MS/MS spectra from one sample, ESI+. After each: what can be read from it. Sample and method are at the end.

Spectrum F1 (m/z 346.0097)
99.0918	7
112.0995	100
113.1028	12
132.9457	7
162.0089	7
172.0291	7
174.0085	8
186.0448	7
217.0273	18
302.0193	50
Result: Precursor loses CO2 to 302.0193. Low-mass fragments fit 99.0918 C5H11N2+. Elutes at 6.6 min.

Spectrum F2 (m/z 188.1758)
112.1122	14	C7H14N+ (C2H8N2O lost)
114.0914	42	C6H12NO+ (*CCCCNC(C)=O)
115.0945	3
130.0871	2
131.1181	10	C6H15N2O+ (*NCCCCNC(C)=O)
155.1180	4
171.1493	80	C9H19N2O+ (NH3 lost)
172.1532	4
188.1757	100	C9H22N3O+ (precursor)
Result: [M+H]+ of C9H21N3O, probably N8-Acetylspermidine, CC(=O)NCCCCNCCCN. Class: Carboximidic acids and derivatives. Elutes at 6.6 min.
Chance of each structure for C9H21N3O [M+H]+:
  N8-Acetylspermidine, CC(=O)NCCCCNCCCN 80%
  other 20%

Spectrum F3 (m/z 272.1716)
91.9292	8
116.0702	7	C5H10NO2+ (C6H12N4O lost)
158.0927	7	C6H12N3O2+ (C5H10N2O lost)
175.1189	44	C6H15N4O2+ (C5H7NO lost)
179.1364	6
183.0203	6
255.1435	8
272.1720	100	C11H22N5O3+ (precursor)
Result: Ion C11H22N5O3+, likely [M+H]+ of C11H21N5O3; structure open. Class: Carboxylic acids and derivatives. Elutes at 6.7 min.
Chance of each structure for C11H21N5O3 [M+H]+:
  Prolylarginine, N=C(N)NCCCC(NC(=O)C1CCCN1)C(=O)O 11%
  N=C(N)NCCCC(NC(=O)CCN1CC1)C(=O)O (in silico) 6%
  other 83%

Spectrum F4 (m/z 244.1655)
84.0809	100	C5H10N+ (C6H12N2O3 lost)
85.0841	5
116.0707	7	C5H10NO2+ (C6H12N2O lost)
129.1020	16	C6H13N2O+ (C5H9NO2 lost)
147.1126	17	C6H15N2O2+ (C5H7NO lost)
210.1296	4
226.1547	4	C11H20N3O2+ (H2O lost)
227.1397	16	C11H19N2O3+ (NH3 lost)
244.1645	38	C11H22N3O3+ (precursor)
Result: Tentatively Lysylproline, NCCCCC(N)C(=O)N1CCCC1C(=O)O or a related isomer (C11H21N3O3, [M+H]+). Class: Carboxylic acids and derivatives. Elutes at 6.8 min.
Chance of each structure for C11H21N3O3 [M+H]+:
  Lysylproline, NCCCCC(N)C(=O)N1CCCC1C(=O)O 64%
  other 36%

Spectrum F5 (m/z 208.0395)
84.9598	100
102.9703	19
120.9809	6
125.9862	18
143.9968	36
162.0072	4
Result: Likely calcium adduct ion: CaC7H10N3O2+. Elutes at 6.9 min.

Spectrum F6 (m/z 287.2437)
100.0757	100	C5H10NO+ (*CCCNC(C)=O)
101.0791	7
171.1492	93	C9H19N2O+ (*CCCCNCCCNC(C)=O)
172.1529	14
269.2329	5	C14H29N4O+ (H2O lost)
287.2435	24	C14H31N4O2+ (precursor)
Result: [M+H]+ of C14H30N4O2, probably N1,N12-Diacetylspermine, CC(=O)NCCCNCCCCNCCCNC(C)=O. Class: Carboximidic acids and derivatives. Elutes at 7.0 min.
Chance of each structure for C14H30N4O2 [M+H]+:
  N1,N12-Diacetylspermine, CC(=O)NCCCNCCCCNCCCNC(C)=O 73%
  other 27%

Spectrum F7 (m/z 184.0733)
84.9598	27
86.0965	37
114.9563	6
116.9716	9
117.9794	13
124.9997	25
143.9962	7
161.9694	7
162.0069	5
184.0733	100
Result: Composition C5H15NO4P+; not identified further. Elutes at 7.1 min.

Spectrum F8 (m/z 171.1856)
84.9598	10
88.9526	3
89.0710	7
100.1120	100	C6H14N+ (C4H9N lost)
101.1153	9
102.9703	3
113.1072	5	C6H13N2+ (C4H10 lost)
128.1431	4	C8H18N+ (C2H5N lost)
142.1465	13
171.1857	9	C10H23N2+ (precursor)
Result: Ion C10H23N2+, likely [M+H]+ of C10H22N2; structure open. Elutes at 7.3 min.

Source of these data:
Sample origin: Homo sapiens
MS platform: Q Exactive
Sample metadata: method: HILIC positive DDA Q Exactive; aspergillus reads: present; treatment: tobramycin; clinical group: cystic fibrosis; material: sputum; extract: methanol, then water/methanol 4:1
Dataset: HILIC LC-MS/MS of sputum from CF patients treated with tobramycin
Tags: Cystic fibrosis, HILIC, Sputum
Accession: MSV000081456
